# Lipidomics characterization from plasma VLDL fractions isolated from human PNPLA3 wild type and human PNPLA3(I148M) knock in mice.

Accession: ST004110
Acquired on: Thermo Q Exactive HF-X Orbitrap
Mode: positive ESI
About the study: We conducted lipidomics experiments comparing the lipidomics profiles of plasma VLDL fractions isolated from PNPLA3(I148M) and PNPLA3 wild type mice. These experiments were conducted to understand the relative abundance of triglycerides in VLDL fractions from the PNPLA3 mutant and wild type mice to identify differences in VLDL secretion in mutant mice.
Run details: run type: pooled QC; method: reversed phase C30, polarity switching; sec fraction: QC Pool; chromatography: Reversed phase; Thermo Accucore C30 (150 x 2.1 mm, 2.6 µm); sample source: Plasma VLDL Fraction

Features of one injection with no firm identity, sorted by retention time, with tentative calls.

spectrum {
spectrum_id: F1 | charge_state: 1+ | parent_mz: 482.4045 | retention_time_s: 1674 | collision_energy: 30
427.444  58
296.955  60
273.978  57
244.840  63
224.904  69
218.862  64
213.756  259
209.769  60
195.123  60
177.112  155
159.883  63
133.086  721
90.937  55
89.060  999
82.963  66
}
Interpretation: Likely formula C25H52O7 ([M+NH4]+, ion C25H56NO7+). Likely class: Organooxygen compounds. A better scan would help confirm this.
Peak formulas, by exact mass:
- 195.123 C8H19O5+
Ranked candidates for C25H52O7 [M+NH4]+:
- CCCCCCCCCCCCCOCCOCCOCCOCCOCCOCCO, p=25%
- CCCCCCCCCCCC(C)OCCOCCOCCOCCOCCOCCO (in silico), p=5%
- none of these, p=70%

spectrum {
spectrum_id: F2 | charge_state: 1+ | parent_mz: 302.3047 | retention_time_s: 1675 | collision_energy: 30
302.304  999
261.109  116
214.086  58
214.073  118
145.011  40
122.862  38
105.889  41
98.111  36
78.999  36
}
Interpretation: Ion formula probably C18H40NO2+.

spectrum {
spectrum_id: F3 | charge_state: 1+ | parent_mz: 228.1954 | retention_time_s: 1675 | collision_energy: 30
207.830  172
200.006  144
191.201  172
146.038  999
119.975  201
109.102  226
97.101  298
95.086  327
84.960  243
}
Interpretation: Ion formula probably C13H26NO2+. Much of the strong signal is not assigned to this ion. The spectrum may be mixed.

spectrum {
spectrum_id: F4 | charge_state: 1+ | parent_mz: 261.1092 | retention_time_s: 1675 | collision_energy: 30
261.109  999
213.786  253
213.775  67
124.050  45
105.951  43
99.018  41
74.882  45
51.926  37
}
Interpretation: Ion formula C13H18NaO4+; adduct and structure open. Another ion of the same compound would help confirm this.

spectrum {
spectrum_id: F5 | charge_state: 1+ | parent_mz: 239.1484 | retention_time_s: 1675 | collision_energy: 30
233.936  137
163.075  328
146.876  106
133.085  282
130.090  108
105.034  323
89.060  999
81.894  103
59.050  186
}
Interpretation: [M+H]+ of C10H22O6; a weak lead is pentaethylene glycol, OCCOCCOCCOCCOCCO or something close to it.
Peak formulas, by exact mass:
- 59.050 C3H7O+
- 89.060 C4H9O2+
- 105.034 C7H5O+
- 133.085 C6H13O3+
Ranked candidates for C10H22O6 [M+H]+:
- pentaethylene glycol, OCCOCCOCCOCCOCCO, p=26%
- none of these, p=74%

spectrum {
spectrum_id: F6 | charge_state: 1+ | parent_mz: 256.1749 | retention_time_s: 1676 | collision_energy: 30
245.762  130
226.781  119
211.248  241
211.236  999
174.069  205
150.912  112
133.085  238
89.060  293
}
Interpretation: Ion formula C10H26NO6+; adduct and structure open. Another ion of the same compound would help confirm this. Much of the strong signal is not assigned to this ion. The spectrum may be mixed.

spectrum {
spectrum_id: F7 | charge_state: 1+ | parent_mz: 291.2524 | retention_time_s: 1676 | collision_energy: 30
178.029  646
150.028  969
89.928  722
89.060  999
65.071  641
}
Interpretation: Ion formula probably C16H35O4+. The spectrum may be mixed.

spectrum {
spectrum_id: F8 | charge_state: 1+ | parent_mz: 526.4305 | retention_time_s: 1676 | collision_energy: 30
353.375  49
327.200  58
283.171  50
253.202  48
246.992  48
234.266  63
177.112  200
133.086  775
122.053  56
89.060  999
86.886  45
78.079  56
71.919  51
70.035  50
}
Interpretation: Ion formula probably C27H60NO8+. The call may need more than this one scan.
Ranked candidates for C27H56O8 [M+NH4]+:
- CCCCCCCCCCCCCOCCOCCOCCOCCOCCOCCOCCO, p=13%
- CC(C)CCCCCCCCCCOCCOCCOCCOCCOCCOCCOCCO, p=10%
- none of these, p=77%

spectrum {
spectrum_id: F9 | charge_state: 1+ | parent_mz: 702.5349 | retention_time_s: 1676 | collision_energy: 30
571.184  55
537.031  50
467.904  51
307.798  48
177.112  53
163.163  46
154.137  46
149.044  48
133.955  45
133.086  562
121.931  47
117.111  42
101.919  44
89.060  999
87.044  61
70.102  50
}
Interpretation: Ion formula probably C35H76NO12+.
Peak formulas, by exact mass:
- 87.044 C4H7O2+
- 89.060 C4H9O2+
- 133.086 C6H13O3+
- 149.044 C5H9O5+
- 177.112 C8H17O4+
Ranked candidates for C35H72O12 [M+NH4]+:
- CCCCCCCCCCCCCOCCOCCOCCOCCOCCOCCOCCOCCOCCOCCOCCO, p=22%
- none of these, p=78%

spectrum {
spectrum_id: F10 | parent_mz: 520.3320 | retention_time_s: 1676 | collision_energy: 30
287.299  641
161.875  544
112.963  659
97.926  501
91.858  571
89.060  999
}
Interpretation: Likely undecaethylene glycol, OCCOCCOCCOCCOCCOCCOCCOCCOCCOCCOCCO (C22H46O12, [M+NH4]+). Much of the strong signal is not assigned to this ion.

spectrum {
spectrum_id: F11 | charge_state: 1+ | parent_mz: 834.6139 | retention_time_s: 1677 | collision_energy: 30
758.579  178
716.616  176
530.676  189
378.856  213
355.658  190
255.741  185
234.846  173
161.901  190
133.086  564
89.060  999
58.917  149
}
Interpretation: By mass alone: 133.086 C6H13O3+, 89.060 C4H9O2+. Often a marker: 133.086 (polyethylene glycol unit), 89.060 (polyethylene glycol unit); isomers are possible.

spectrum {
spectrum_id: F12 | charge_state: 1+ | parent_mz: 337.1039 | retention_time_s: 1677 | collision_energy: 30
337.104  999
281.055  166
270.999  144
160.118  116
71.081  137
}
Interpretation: Ion formula probably C18H18NaO5+. Another ion of the same compound would help confirm this.

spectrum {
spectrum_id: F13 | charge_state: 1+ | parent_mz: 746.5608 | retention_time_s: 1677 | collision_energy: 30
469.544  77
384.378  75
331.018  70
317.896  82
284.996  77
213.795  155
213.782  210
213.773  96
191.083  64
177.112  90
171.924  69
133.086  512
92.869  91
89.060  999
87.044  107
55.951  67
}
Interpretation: Ion formula probably C37H80NO13+. The call may need more than this one scan.
Peak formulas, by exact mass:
- 87.044 C4H7O2+
- 89.060 C4H9O2+
- 133.086 C6H13O3+
- 177.112 C8H17O4+
Ranked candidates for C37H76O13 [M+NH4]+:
- CCCCCCCCCCCCCOCCOCCOCCOCCOCCOCCOCCOCCOCCOCCOCCOCCO, p=20%
- none of these, p=80%

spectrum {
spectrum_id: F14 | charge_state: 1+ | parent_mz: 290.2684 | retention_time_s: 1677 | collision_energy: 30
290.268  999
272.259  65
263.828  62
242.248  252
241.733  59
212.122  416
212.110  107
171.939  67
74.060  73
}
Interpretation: Ion formula probably C16H36NO3+.

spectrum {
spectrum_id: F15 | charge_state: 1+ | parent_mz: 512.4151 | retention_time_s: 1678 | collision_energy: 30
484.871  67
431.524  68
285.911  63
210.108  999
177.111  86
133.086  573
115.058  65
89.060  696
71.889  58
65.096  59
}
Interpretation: By mass alone: 133.086 C6H13O3+, 89.060 C4H9O2+. Often a marker: 133.086 (polyethylene glycol unit), 89.060 (polyethylene glycol unit); isomers are possible.
